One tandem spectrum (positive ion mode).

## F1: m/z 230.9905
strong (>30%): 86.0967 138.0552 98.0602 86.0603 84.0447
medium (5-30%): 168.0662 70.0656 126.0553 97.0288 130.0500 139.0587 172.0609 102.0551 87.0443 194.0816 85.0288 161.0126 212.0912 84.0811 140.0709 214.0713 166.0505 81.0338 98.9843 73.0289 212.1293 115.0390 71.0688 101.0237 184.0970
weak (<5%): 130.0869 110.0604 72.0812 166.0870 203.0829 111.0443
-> By mass alone: 73.0289 C3H5O2+. No confident formula. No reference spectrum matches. tR 3.9 min.

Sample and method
Source: Solanum lycopersicum
Acquired on: Q Exactive
Preparation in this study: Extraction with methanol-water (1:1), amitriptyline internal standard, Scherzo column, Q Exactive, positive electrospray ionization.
Extract: methanol-water (1:1)
Material: Locular Tissue
Method: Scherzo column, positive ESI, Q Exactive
Project: Tomato Endophyte Positive Mode
MassIVE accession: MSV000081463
